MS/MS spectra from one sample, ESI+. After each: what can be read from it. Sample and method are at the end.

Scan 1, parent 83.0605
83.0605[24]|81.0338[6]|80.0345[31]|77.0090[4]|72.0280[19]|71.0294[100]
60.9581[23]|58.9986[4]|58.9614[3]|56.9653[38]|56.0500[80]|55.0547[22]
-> The ion is C4H7N2+. A better scan would help confirm this. Much of the strong signal is not assigned to this ion. Observed at 2.5 min.

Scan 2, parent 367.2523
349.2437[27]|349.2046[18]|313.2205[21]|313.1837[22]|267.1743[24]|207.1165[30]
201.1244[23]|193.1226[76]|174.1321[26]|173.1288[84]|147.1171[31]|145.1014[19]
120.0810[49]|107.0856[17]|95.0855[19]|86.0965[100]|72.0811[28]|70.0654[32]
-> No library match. Formula: undetermined. Mass differences fit H2O to 349.2437, 3 H2O to 313.2205. By mass alone: 147.1171 C11H15+, 145.1014 C11H13+, 120.0810 C8H10N+, 107.0856 C8H11+, 95.0855 C7H11+, 86.0965 C5H12N+, 72.0811 C4H10N+, 70.0654 C4H8N+. Observed at 2.5 min.

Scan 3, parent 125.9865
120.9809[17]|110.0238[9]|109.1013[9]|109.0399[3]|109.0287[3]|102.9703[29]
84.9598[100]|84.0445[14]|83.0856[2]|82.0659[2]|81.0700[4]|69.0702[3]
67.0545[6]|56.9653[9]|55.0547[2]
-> Probably not a sample metabolite as such: calcium adduct ion, CaC3H4NO2+. Confidence 0.65. Observed at 2.5 min.

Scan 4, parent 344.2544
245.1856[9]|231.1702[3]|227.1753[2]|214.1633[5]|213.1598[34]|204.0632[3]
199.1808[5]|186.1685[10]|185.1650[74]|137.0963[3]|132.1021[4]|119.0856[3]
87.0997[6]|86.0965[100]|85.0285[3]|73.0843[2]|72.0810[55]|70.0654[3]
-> [M+H]+ of C17H33N3O4; a weak lead is Val-Leu-Ile, CCC(C)C(NC(=O)C(CC(C)C)NC(=O)C(N)C(C)C)C(=O)O or something close to it. Class: Polypeptides. Confidence 0.52. Observed at 2.5 min.
Fragment ions: 72.0810 = C4H10N+; 86.0965 = C5H12N+; 132.1021 = C6H14NO2+; 185.1650 = C10H21N2O+; 199.1808 = C11H23N2O+; 213.1598 = C11H21N2O2+; 245.1856 = C12H25N2O3+ (loss of C5H9NO)
Candidates for C17H33N3O4 [M+H]+, with the chance of each: Val-Ile-Ile, CCC(C)C(NC(=O)C(NC(=O)C(N)C(C)C)C(C)CC)C(=O)O (6%); Val-Ile-Leu, CCC(C)C(NC(=O)C(N)C(C)C)C(=O)NC(CC(C)C)C(=O)O (4%); Val-Leu-Ile, CCC(C)C(NC(=O)C(CC(C)C)NC(=O)C(N)C(C)C)C(=O)O (3%); something else (87%)

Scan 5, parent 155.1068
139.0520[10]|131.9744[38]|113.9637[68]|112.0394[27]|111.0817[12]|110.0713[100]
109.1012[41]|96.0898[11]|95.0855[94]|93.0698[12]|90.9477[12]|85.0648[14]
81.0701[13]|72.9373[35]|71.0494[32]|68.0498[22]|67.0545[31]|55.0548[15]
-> C9H15O2+; most likely C9H14O2 as [M+H]+. No structure assigned. Observed at 2.3 min.

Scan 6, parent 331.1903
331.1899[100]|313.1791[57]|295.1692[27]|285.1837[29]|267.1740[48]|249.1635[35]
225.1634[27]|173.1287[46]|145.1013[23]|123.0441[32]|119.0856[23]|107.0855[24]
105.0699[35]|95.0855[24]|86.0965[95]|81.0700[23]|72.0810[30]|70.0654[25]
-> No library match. Formula: undetermined. Mass differences fit H2O to 313.1791, 2 H2O to 295.1692, CH2O2 to 285.1837, CH2O2 + H2O to 267.1740. By mass alone: 145.1013 C11H13+, 119.0856 C9H11+, 107.0855 C8H11+, 105.0699 C8H9+, 95.0855 C7H11+, 86.0965 C5H12N+, 81.0700 C6H9+, 72.0810 C4H10N+, 70.0654 C4H8N+. Observed at 2.4 min.

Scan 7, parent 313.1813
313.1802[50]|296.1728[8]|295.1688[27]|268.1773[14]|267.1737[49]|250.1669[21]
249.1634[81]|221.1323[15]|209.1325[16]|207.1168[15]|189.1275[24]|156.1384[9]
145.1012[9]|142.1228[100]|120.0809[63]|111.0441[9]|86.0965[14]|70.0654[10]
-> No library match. Formula: undetermined. By mass alone: 145.1012 C11H13+, 86.0965 C5H12N+, 70.0654 C4H8N+. Observed at 2.5 min.

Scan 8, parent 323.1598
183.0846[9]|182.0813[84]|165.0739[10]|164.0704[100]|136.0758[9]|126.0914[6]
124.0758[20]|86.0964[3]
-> Best ion formula, uncertain: C16H23N2O5+. Confidence 0.51. Observed at 2.4 min.
Fragment ions: 124.0758 = C7H10NO+; 126.0914 = C7H12NO+; 136.0758 = C8H10NO+; 164.0704 = C9H10NO2+; 182.0813 = C9H12NO3+

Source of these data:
Organism: Mus musculus
Acquired on: Q-Exactive
Study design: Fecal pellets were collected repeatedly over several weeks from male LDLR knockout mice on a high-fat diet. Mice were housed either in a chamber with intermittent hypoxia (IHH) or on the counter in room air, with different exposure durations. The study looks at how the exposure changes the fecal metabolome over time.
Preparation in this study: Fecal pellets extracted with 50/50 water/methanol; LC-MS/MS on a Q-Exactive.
Sample: medium: high-fat diet; time: collection 2; extract: 50/50 water/methanol; genotype: LDLR knockout; material: feces; latitude and longitude as deposited: 32.84 N, 117.26 W; treatment: room air control; setting: On counter; cage: 12; dose: 4 weeks
Data set: Mouse Fecal Metabolites
